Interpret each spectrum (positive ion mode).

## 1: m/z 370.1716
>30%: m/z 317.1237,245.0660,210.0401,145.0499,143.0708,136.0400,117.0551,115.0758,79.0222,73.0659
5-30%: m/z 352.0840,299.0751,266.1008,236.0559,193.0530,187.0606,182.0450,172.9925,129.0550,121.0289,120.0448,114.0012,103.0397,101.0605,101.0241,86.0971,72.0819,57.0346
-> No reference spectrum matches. Candidate ion formulas, none certain: C14H28NO10+ (score 0.18, explains 75%). Fragments with one fitting formula: 117.0551 C5H9O3+, 103.0397 C4H7O3+, 101.0605 C5H9O2+, 101.0241 C4H5O3+, 86.0971 C5H12N+, 73.0659 C4H9O+, 72.0819 C4H10N+, 57.0346 C3H5O+. Retention time: 174 s.

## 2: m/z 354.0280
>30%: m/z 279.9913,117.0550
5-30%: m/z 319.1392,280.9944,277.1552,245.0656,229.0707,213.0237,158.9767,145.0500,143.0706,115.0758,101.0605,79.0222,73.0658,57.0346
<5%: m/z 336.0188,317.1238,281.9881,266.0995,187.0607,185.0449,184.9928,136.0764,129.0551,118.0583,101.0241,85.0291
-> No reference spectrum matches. Formula: undetermined. Fragments with one fitting formula: 117.0550 C5H9O3+, 101.0605 C5H9O2+, 73.0658 C4H9O+, 57.0346 C3H5O+. Retention time: 180 s.

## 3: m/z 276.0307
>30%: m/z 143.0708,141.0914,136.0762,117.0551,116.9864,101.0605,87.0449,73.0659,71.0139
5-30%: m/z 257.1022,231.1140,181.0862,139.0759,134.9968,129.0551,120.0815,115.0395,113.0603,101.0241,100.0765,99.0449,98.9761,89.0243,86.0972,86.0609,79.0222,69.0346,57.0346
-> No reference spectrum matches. Formula: undetermined. Fragments with one fitting formula: 117.0551 C5H9O3+, 115.0395 C5H7O3+, 113.0603 C6H9O2+, 101.0605 C5H9O2+, 101.0241 C4H5O3+, 99.0449 C5H7O2+, 89.0243 C3H5O3+, 87.0449 C4H7O2+, 86.0609 C4H8NO+, 73.0659 C4H9O+, 71.0139 C3H3O2+, 69.0346 C4H5O+. Retention time: 173 s.

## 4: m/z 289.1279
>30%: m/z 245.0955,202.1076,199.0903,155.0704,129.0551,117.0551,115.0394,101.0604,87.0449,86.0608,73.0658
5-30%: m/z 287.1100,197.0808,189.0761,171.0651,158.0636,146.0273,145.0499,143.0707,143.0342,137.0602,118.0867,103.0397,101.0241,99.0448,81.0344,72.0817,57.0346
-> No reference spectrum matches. Formula: undetermined. Fragments with one fitting formula: 118.0867 C5H12NO2+, 117.0551 C5H9O3+, 115.0394 C5H7O3+, 103.0397 C4H7O3+, 101.0604 C5H9O2+, 101.0241 C4H5O3+, 99.0448 C5H7O2+, 87.0449 C4H7O2+, 86.0608 C4H8NO+, 81.0344 C5H5O+, 73.0658 C4H9O+, 72.0817 C4H10N+, 57.0346 C3H5O+. Retention time: 157 s.

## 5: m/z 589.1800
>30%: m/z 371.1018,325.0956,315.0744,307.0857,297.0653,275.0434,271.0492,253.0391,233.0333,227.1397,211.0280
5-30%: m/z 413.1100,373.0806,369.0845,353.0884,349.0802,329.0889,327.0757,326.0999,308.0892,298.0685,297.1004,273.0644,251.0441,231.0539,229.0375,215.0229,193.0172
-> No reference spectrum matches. Formula: undetermined. Retention time: 156 s.

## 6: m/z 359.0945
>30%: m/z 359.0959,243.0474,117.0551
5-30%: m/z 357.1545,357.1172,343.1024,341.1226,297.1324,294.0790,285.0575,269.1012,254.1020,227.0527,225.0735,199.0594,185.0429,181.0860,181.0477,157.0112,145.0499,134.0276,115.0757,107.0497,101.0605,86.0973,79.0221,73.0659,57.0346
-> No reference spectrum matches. Formula: undetermined. Neutral losses: C5H8O4 to 227.0527. Fragments with one fitting formula: 117.0551 C5H9O3+, 107.0497 C7H7O+, 101.0605 C5H9O2+, 86.0973 C5H12N+, 73.0659 C4H9O+, 57.0346 C3H5O+. Retention time: 158 s.

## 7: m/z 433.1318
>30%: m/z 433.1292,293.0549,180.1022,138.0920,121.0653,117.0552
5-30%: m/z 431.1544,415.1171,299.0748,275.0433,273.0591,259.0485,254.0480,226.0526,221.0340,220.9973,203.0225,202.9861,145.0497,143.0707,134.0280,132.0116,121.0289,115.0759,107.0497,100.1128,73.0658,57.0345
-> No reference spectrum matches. Formula: undetermined. Fragments with one fitting formula: 138.0920 C8H12NO+, 121.0653 C8H9O+, 117.0552 C5H9O3+, 115.0759 C6H11O2+, 107.0497 C7H7O+, 100.1128 C6H14N+, 73.0658 C4H9O+, 57.0345 C3H5O+. Retention time: 169 s.

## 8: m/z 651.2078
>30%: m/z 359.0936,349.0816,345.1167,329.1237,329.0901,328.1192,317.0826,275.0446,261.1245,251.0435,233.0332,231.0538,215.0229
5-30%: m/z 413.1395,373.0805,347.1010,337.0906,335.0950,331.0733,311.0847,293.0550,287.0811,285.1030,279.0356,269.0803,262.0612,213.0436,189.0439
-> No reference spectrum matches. Formula: undetermined. Retention time: 159 s.

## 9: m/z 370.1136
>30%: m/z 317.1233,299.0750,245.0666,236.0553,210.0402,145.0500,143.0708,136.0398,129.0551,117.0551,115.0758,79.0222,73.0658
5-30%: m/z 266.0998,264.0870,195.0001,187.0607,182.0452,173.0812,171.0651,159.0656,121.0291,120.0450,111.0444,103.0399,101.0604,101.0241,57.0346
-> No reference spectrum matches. Candidate ion formulas, none certain: C17H24NO4S2+ (score 0.14, explains 90%). Fragments with one fitting formula: 117.0551 C5H9O3+, 103.0399 C4H7O3+, 101.0604 C5H9O2+, 101.0241 C4H5O3+, 73.0658 C4H9O+, 57.0346 C3H5O+. Retention time: 170 s.

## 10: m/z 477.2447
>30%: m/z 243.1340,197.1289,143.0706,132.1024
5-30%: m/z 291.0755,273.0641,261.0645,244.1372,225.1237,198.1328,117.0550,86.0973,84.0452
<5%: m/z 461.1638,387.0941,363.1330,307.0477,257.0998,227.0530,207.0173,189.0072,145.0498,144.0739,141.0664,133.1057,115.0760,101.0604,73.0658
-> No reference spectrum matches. Formula: undetermined. Fragments with one fitting formula: 117.0550 C5H9O3+, 86.0973 C5H12N+, 84.0452 C4H6NO+. Retention time: 179 s.

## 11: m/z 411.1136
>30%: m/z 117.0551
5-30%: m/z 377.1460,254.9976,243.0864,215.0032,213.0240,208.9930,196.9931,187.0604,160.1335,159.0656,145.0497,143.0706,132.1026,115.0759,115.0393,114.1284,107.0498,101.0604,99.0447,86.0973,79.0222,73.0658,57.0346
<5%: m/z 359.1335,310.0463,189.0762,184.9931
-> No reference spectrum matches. Candidate ion formulas, none certain: C16H19N4O9+ (score 0.22, explains 92%). Fragments with one fitting formula: 132.1026 C6H14NO2+, 117.0551 C5H9O3+, 115.0759 C6H11O2+, 115.0393 C5H7O3+, 114.1284 C7H16N+, 107.0498 C7H7O+, 101.0604 C5H9O2+, 99.0447 C5H7O2+, 86.0973 C5H12N+, 73.0658 C4H9O+, 57.0346 C3H5O+. Retention time: 178 s.

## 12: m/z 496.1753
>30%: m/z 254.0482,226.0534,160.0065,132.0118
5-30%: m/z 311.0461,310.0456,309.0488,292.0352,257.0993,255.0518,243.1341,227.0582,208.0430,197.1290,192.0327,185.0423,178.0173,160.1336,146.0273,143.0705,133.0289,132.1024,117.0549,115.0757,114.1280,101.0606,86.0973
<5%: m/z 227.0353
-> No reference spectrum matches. Formula: undetermined. Fragments with one fitting formula: 117.0549 C5H9O3+, 114.1280 C7H16N+, 101.0606 C5H9O2+, 86.0973 C5H12N+. Retention time: 179 s.

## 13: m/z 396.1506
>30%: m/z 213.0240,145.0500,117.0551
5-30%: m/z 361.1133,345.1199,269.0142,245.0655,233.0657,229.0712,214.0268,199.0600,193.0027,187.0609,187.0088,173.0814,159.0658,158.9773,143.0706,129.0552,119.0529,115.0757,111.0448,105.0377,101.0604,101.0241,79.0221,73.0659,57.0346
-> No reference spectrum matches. Formula: undetermined. Fragments with one fitting formula: 129.0552 C6H9O3+, 117.0551 C5H9O3+, 111.0448 C6H7O2+, 101.0604 C5H9O2+, 101.0241 C4H5O3+, 73.0659 C4H9O+. Retention time: 172 s.

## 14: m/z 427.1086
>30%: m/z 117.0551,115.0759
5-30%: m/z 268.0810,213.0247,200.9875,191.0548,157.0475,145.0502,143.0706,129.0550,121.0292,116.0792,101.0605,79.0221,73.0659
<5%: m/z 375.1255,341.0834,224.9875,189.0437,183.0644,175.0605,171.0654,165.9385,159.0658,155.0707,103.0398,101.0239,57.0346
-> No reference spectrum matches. Candidate ion formulas, none certain: C15H23O14+ (score 0.85, explains 84%). The first would be C15H22O14 as [M+H]+. Under C15H23O14+: assigned ions: 224.9875 C5H5O10+, 213.0247 C5H9O9+, 200.9875 C3H5O10+, 191.0548 C7H11O6+, 175.0605 C7H11O5+, 171.0654 C8H11O4+, 159.0658 C7H11O4+, 155.0707 C8H11O3+, 145.0502 C6H9O4+, 129.0550 C6H9O3+, 121.0292 C7H5O2+, 117.0551 C5H9O3+, 115.0759 C6H11O2+, 101.0605 C5H9O2+, 101.0239 C4H5O3+, 73.0659 C4H9O+, 57.0346 C3H5O+. Retention time: 169 s.

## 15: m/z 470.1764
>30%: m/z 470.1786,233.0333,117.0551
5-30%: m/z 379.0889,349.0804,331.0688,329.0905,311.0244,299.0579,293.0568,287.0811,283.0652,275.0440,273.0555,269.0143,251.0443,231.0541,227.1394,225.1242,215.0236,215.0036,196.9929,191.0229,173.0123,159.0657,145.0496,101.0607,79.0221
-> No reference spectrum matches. Candidate ion formulas, none certain: C20H28N3O10+ (score 0.62, explains 90%). The first would be C20H27N3O10 as [M+H]+. Under C20H28N3O10+: main product ions: 331.0688 C13H15O10+, 227.1394 C11H19N2O3+, 225.1242 C11H17N2O3+, 215.0036 C4H7O10+, 196.9929 C4H5O9+, 159.0657 C7H11O4+, 145.0496 C6H9O4+, 117.0551 C5H9O3+, 101.0607 C5H9O2+. Retention time: 154 s.

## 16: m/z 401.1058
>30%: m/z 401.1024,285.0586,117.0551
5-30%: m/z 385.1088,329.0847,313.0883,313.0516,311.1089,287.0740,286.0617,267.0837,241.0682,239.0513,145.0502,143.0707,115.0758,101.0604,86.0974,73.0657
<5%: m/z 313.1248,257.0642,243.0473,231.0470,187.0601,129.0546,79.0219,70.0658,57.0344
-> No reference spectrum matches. Formula: undetermined. Fragments with one fitting formula: 117.0551 C5H9O3+, 101.0604 C5H9O2+, 86.0974 C5H12N+, 73.0657 C4H9O+, 70.0658 C4H8N+, 57.0344 C3H5O+. Retention time: 165 s.

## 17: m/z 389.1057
>30%: m/z 389.1052 [C14H22NaO11+ (precursor)],231.0477 [C7H12NaO7+],149.0236 [C8H5O3+],117.0551 [C5H9O3+]
5-30%: m/z 387.1252,329.0843 [C12H18NaO9+],328.1175,299.0751 [C11H16NaO8+],277.0352,273.0600,269.0808,250.0065,233.0331,227.0532 [C8H12NaO6+],191.0229,188.9851,185.0423 [C6H10NaO5+],181.0866 [C10H13O3+],177.0550 [C10H9O3+],173.0123,159.0654 [C7H11O4+],153.0546 [C8H9O3+],151.0393 [C8H7O3+],139.0397 [C7H7O3+],101.0604 [C5H9O2+],100.1130,73.0658 [C4H9O+],71.0865 [C5H11+]
-> Likely formula C14H22O11 ([M+Na]+, ion C14H22NaO11+). This ion alone may not settle the call. Retention time: 163 s.

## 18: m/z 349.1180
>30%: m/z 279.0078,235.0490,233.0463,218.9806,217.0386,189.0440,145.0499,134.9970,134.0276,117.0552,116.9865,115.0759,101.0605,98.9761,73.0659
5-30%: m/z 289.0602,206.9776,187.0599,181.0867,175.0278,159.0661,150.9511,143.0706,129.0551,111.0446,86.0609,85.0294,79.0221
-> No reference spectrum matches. Formula: undetermined. Fragments with one fitting formula: 117.0552 C5H9O3+, 115.0759 C6H11O2+, 111.0446 C6H7O2+, 101.0605 C5H9O2+, 86.0609 C4H8NO+, 85.0294 C4H5O2+, 73.0659 C4H9O+. Retention time: 174 s.

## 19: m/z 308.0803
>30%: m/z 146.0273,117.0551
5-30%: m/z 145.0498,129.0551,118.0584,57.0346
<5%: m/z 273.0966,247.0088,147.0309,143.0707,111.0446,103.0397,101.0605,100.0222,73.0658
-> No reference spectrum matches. Candidate ion formulas, none certain: C11H18NO7S+ (score 0.66, explains 79%). The first would be C11H17NO7S as [M+H]+. Under C11H18NO7S+: peaks explained: 146.0273 C5H8NO2S+, 145.0498 C6H9O4+, 129.0551 C6H9O3+, 117.0551 C5H9O3+, 73.0658 C4H9O+, 57.0346 C3H5O+. Neutral losses: C6H10O5 to 146.0273. Retention time: 162 s.

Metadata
Organism: Fusarium fujikuroi
Instrument: Q Exactive
Study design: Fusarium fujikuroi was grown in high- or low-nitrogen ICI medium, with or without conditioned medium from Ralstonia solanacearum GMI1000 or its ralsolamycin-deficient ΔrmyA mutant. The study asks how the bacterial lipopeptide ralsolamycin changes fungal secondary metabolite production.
Treatment: unconditioned medium control
Material: culture extract
Medium: high-nitrogen ICI medium (60 mM NH4NO3)
Project: Fusarium
